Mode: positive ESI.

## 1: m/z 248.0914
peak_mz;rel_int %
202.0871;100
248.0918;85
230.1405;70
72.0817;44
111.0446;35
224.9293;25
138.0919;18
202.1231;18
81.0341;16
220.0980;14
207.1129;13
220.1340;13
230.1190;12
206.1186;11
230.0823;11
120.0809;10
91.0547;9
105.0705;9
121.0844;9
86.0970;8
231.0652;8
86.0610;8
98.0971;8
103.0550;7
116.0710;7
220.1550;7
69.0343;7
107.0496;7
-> Likely formula C13H13NO4 ([M+H]+, ion C13H14NO4+). Observed at 10.7 min.

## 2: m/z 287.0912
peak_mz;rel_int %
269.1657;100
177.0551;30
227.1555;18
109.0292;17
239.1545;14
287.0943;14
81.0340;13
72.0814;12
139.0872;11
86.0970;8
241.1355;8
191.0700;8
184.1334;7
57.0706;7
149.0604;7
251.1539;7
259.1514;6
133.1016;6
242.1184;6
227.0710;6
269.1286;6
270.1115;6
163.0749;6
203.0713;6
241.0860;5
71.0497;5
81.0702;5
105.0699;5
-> Best ion formula, uncertain: C16H15O5+. Observed at 10.7 min.

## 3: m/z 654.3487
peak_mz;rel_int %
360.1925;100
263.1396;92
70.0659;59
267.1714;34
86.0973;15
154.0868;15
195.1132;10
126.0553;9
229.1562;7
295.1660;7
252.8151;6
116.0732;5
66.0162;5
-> Fragments with one fitting formula: 154.0868 C8H12NO2+, 126.0553 C6H8NO2+, 86.0973 C5H12N+, 70.0659 C4H8N+. No formula scored well. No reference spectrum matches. Observed at 10.7 min.

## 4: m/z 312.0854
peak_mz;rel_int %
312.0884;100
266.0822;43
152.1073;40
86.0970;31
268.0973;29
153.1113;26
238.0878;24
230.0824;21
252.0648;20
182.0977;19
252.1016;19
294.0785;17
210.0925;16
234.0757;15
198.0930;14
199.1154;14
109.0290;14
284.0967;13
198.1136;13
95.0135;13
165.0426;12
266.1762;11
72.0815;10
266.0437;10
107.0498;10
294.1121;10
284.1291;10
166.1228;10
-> Losses from the precursor: CO2 to 268.0973, CH2O2 to 266.0822, C2H4O2 to 252.0648. Fragments with one fitting formula: 152.1073 C9H14NO+, 109.0290 C6H5O2+, 107.0498 C7H7O+, 95.0135 C5H3O2+, 86.0970 C5H12N+, 72.0815 C4H10N+. No formula scored well. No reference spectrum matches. Observed at 10.7 min.

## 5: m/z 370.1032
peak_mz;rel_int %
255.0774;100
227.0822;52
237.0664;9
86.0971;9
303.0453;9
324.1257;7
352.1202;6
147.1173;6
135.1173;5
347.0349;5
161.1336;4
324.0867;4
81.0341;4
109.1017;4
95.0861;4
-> Ranked ion formulas (unconfirmed): C16H18F2N3O3S+, score 0.56; C18H16N3O6+, score 0.44. The first would be C16H17F2N3O3S as [M+H]+. If C16H18F2N3O3S+: main product ions: 237.0664 C14H9N2O2+, 227.0822 C13H11N2O2+, 147.1173 C11H15+, 135.1173 C10H15+, 109.1017 C8H13+, 95.0861 C7H11+, 86.0971 C5H12N+. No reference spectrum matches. Observed at 10.7 min.

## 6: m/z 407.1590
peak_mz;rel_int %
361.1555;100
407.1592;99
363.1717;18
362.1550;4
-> Losses from the precursor: CO2 to 363.1717, CH2O2 to 361.1555. Ranked ion formulas (unconfirmed): C15H27N4O7S+, score 0.63; C23H23N2O5+, score 0.29. The first would be C15H26N4O7S as [M+H]+. If C15H27N4O7S+: main product ions: 363.1717 C14H27N4O5S+, 361.1555 C14H25N4O5S+. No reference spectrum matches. Observed at 10.7 min.

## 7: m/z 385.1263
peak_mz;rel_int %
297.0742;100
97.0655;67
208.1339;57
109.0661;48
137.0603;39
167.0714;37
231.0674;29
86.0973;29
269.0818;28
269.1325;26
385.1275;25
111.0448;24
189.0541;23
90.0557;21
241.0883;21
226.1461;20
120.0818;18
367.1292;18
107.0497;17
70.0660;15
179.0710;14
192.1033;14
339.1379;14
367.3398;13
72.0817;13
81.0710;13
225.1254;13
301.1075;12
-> Fragments with one fitting formula: 167.0714 C9H11O3+, 120.0818 C8H10N+, 111.0448 C6H7O2+, 107.0497 C7H7O+, 97.0655 C6H9O+, 90.0557 C3H8NO2+, 86.0973 C5H12N+, 70.0660 C4H8N+. No formula scored well. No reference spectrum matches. Observed at 10.7 min.

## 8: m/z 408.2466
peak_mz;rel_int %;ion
295.1640;100;C13H24N2NaO4+
408.2480;91;C19H35N3NaO5+ (precursor)
362.1591;27;
249.1583;13;C12H22N2NaO2+
86.0971;10;C5H12N+
182.0795;10;C7H13NNaO3+
154.1236;7;C9H16NO+
249.1246;6;
194.1186;5;C11H16NO2+
277.1530;5;C13H22N2NaO3+
-> Likely formula C19H35N3O5 ([M+Na]+, ion C19H35N3NaO5+). Another ion of the same compound would help confirm this. Observed at 10.7 min.

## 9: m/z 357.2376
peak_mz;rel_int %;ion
86.0972;100;C5H12N+
311.1400;25;
205.0504;20;
113.0601;18;C6H9O2+
335.1554;17;
198.1492;13;C11H20NO2+
180.1385;13;C11H18NO+
294.0868;11;
244.0980;10;
81.0341;9;C5H5O+
214.1230;9;
70.0660;8;C4H8N+
95.0500;7;C6H7O+
311.1763;7;
340.0835;7;
69.0707;7;C5H9+
198.1864;6;C12H24NO+
339.1313;6;
166.0858;6;
109.0653;5;C7H9O+
93.0706;5;C7H9+
311.1040;5;
107.0499;5;C7H7O+
198.0922;5;
339.0888;5;
297.1613;5;
149.0594;5;
109.0284;5;C6H5O2+
-> Best ion formula, uncertain: C18H33N2O5+. Observed at 10.7 min.

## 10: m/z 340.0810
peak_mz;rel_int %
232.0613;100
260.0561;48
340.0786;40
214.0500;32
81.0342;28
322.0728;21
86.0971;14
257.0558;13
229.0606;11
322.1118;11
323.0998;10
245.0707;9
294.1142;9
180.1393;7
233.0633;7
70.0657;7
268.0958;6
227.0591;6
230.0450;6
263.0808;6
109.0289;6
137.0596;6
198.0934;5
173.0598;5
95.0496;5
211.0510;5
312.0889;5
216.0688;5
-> Losses from the precursor: H2O to 322.0728. Ranked ion formulas (unconfirmed): C10H18N3O8S+, score 0.70. The first would be C10H17N3O8S as [M+H]+. If C10H18N3O8S+: fragments: 322.0728 C10H16N3O7S+, 260.0561 C5H14N3O7S+, 245.0707 C7H17O7S+, 232.0613 C4H14N3O6S+, 230.0450 C4H12N3O6S+, 227.0591 C7H15O6S+, 214.0500 C4H12N3O5S+, 137.0596 C8H9O2+, 109.0289 C6H5O2+, 95.0496 C6H7O+, 86.0971 C5H12N+, 81.0342 C5H5O+, 70.0657 C4H8N+. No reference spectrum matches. Observed at 10.7 min.

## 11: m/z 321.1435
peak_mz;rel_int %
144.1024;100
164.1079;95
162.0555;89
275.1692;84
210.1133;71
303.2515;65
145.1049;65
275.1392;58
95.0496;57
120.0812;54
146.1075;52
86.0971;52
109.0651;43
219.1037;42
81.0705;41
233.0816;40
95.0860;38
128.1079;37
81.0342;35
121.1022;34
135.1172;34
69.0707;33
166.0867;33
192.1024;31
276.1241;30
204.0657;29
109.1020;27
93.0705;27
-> Losses from the precursor: CH3NO to 276.1241, CH2O2 to 275.1392, C5H7NO3 to 192.1024. Fragments with one fitting formula: 164.1079 C10H14NO+, 144.1024 C7H14NO2+, 135.1172 C10H15+, 128.1079 C7H14NO+, 121.1022 C9H13+, 120.0812 C8H10N+, 109.1020 C8H13+, 109.0651 C7H9O+, 95.0860 C7H11+, 95.0496 C6H7O+, 93.0705 C7H9+, 86.0971 C5H12N+, 81.0705 C6H9+, 81.0342 C5H5O+, 69.0707 C5H9+. Ranked ion formulas (unconfirmed): C16H21N2O5+, score 0.18. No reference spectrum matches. Observed at 10.7 min.

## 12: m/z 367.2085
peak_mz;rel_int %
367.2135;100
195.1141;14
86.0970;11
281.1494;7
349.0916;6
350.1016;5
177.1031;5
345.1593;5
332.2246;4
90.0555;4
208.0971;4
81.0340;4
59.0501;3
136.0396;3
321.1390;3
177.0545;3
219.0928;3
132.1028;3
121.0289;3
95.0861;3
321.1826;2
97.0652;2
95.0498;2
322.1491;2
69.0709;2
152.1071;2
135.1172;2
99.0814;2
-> Fragments with one fitting formula: 136.0396 C7H6NO2+, 135.1172 C10H15+, 132.1028 C6H14NO2+, 99.0814 C6H11O+, 97.0652 C6H9O+, 95.0861 C7H11+, 95.0498 C6H7O+, 90.0555 C3H8NO2+, 86.0970 C5H12N+, 81.0340 C5H5O+. No formula scored well. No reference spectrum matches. Observed at 10.7 min.

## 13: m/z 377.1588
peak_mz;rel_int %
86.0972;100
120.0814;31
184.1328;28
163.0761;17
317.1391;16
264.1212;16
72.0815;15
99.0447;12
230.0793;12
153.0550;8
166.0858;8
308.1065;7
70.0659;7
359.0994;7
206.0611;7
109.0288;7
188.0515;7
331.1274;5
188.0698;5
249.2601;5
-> Losses from the precursor: C2H4O2 to 317.1391. Fragments with one fitting formula: 153.0550 C8H9O3+, 120.0814 C8H10N+, 109.0288 C6H5O2+, 99.0447 C5H7O2+, 86.0972 C5H12N+, 72.0815 C4H10N+, 70.0659 C4H8N+. No formula scored well. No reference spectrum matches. Observed at 10.8 min.

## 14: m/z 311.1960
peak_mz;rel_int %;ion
166.1232;100;C10H16NO+
152.1072;49;C9H14NO+
279.1024;38;
86.0973;32;C5H12N+
265.0398;31;
191.0709;24;
137.0601;24;C8H9O2+
247.0288;20;
194.1186;19;C11H16NO2+
283.0979;18;
293.0853;15;
89.0602;13;
296.1050;11;
251.1079;11;
266.0837;11;
275.2013;10;
247.0760;10;
154.1237;10;C9H16NO+
198.1130;10;C10H16NO3+
187.0773;9;
261.0916;9;
69.0706;9;C5H9+
72.0818;9;C4H10N+
293.2122;8;
265.0864;8;
136.0759;8;C8H10NO+
81.0343;8;C5H5O+
175.0762;8;
-> Best ion formula, uncertain: C16H27N2O4+. Observed at 10.8 min.

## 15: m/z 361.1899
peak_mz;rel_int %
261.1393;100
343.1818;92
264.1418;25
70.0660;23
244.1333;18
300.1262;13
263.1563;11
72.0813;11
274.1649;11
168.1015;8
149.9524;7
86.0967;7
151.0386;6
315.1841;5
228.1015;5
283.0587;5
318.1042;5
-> Losses from the precursor: H2O to 343.1818. Ranked ion formulas (unconfirmed): C23H25N2O2+, score 0.65; C15H29N4O4S+, score 0.09. The first would be C23H24N2O2 as [M+H]+. If C23H25N2O2+: peaks explained: 343.1818 C23H23N2O+, 263.1563 C18H19N2+, 261.1393 C18H17N2+, 86.0967 C5H12N+, 72.0813 C4H10N+, 70.0660 C4H8N+. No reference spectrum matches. Observed at 10.8 min.

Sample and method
Source given for the study: cereal vinegar sediment (food)
Mass spectrometer: Q Exactive HF-X
Method: positive mode, HSS T3, Q Exactive HF-X
Material: cereal vinegar sediment
Extract: 80% methanol
Title: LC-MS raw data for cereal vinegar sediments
